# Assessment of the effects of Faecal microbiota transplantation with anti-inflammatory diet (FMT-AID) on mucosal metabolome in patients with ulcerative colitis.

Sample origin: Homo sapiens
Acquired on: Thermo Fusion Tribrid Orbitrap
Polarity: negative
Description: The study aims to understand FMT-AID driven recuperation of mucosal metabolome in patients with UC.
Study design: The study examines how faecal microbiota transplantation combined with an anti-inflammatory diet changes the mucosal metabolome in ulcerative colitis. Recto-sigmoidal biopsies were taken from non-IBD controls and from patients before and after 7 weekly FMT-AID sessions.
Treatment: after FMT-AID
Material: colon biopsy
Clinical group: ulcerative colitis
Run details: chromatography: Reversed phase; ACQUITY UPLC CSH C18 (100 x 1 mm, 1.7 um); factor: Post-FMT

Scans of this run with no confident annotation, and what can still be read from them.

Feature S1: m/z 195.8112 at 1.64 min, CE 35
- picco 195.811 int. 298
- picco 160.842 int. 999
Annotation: Likely inorganic or metal-containing ion. This scan alone may not settle the call. Estimated probability 0.78.

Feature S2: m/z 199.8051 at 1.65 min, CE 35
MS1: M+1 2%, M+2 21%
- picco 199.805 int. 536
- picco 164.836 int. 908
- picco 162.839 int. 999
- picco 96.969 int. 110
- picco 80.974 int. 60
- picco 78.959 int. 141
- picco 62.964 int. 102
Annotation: Likely inorganic or metal-containing ion. Estimated probability 0.80.

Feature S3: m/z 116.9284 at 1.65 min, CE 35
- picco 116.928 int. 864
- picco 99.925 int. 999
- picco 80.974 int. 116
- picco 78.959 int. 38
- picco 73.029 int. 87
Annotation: Likely inorganic or metal-containing ion. Estimated probability 0.80.

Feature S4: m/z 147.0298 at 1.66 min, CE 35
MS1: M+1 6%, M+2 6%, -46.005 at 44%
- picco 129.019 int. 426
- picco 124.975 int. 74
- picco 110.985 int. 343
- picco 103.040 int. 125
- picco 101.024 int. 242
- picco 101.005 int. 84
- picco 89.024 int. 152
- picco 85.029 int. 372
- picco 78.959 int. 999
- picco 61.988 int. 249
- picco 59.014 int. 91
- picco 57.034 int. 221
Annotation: Ion formula C5H7O5-; adduct and structure open. Much of the strong signal is not assigned to this ion.

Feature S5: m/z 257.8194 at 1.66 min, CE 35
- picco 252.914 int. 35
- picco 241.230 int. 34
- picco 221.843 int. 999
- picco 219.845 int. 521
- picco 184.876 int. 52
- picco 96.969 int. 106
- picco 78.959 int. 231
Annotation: Likely inorganic or metal-containing ion. Estimated probability 0.80.

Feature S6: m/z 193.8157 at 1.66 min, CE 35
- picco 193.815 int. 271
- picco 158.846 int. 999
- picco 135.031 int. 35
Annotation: Likely inorganic or metal-containing ion. This scan alone may not settle the call. Estimated probability 0.78.

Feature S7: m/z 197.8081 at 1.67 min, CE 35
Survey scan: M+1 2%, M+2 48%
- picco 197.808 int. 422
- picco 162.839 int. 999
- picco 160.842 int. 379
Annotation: Likely inorganic or metal-containing ion. This scan alone may not settle the call. Estimated probability 0.78.

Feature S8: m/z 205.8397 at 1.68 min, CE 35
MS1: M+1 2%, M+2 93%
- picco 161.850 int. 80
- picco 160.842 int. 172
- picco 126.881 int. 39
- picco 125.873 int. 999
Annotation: Likely inorganic or metal-containing ion. Estimated probability 0.80.

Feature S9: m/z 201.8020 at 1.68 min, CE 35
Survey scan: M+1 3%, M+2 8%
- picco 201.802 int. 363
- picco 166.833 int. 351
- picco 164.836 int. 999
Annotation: Likely inorganic or metal-containing ion. Estimated probability 0.80.

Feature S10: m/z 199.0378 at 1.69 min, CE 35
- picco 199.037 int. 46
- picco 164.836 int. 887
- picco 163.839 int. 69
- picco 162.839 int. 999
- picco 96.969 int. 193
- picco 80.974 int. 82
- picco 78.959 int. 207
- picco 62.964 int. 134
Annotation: Ion C5H12O6P-, likely [M-H]- of C5H13O6P; structure open. Much of the strong signal is not assigned to this ion. The spectrum may be mixed.

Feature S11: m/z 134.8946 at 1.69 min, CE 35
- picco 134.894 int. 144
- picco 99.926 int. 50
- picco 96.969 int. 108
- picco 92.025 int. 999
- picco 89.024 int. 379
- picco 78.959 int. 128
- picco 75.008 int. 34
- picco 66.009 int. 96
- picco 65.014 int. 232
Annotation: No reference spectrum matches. No formula scored well. The spectrum may be mixed.

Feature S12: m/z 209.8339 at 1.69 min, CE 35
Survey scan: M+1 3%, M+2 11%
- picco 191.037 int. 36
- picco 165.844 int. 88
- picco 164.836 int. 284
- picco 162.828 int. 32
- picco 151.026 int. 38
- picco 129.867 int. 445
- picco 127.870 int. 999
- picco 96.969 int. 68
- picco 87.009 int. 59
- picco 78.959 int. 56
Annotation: Likely inorganic or metal-containing ion. Estimated probability 0.80.

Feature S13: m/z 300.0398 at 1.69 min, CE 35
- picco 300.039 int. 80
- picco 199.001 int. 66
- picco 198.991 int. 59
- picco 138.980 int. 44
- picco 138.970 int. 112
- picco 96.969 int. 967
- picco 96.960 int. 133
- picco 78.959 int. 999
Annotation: Ion C8H14NO9S-, likely [M-H]- of C8H15NO9S; structure open. Much of the strong signal is not assigned to this ion. The spectrum may be mixed.

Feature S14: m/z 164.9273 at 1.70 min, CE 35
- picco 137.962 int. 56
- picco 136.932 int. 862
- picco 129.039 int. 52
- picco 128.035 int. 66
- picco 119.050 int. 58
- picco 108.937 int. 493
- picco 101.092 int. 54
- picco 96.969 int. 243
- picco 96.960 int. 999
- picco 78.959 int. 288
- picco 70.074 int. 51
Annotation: Likely inorganic or metal-containing ion. Estimated probability 0.80. The spectrum may be mixed.

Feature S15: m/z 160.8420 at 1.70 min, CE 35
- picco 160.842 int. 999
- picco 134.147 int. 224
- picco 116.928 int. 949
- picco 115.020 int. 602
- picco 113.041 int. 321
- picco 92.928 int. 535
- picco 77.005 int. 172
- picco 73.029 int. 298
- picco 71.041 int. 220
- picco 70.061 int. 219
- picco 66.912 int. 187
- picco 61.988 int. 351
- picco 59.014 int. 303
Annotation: Likely inorganic or metal-containing ion. This scan alone may not settle the call. Estimated probability 0.78.

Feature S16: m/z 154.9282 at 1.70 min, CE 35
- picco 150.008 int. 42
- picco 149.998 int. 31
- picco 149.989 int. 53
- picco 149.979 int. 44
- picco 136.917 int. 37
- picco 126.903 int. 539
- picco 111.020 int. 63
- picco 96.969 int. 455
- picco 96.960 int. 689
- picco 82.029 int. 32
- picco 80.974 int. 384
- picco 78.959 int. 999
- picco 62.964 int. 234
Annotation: Likely inorganic or metal-containing ion. Estimated probability 0.80. The spectrum may be mixed.

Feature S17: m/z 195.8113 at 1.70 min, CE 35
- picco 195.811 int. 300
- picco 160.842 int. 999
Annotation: Likely inorganic or metal-containing ion. Estimated probability 0.80.

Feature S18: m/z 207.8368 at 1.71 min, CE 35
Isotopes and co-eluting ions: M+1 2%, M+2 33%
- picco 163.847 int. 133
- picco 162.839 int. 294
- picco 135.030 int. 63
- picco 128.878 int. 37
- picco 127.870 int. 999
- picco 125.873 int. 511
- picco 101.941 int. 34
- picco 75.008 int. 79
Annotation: Likely inorganic or metal-containing ion. Estimated probability 0.80.

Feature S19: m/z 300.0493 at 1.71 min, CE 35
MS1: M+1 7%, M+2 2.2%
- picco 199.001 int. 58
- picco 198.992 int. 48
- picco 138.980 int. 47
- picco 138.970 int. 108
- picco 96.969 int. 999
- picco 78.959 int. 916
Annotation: [M-H]- of C8H16NO9P; best candidate, uncertain: N-Acetyl-D-Glucosamine 6-Phosphate, CC(=O)NC1C(O)OC(COP(=O)(O)O)C(O)C1O. Class: Organooxygen compounds. Estimated probability 0.61.
Candidates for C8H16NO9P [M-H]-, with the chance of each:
- N-Acetyl-D-Glucosamine 6-Phosphate, CC(=O)NC1C(O)OC(COP(=O)(O)O)C(O)C1O, p=0.61
- CC(=O)NC(C=O)C(O)C(O)C(O)COP(=O)(O)O, p=0.07
- not listed, p=0.32
Peak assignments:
- m/z 199.001 C4H8O7P-
- m/z 138.980 C2H4O5P-
- m/z 96.969 H2O4P-
- m/z 78.959 O3P-
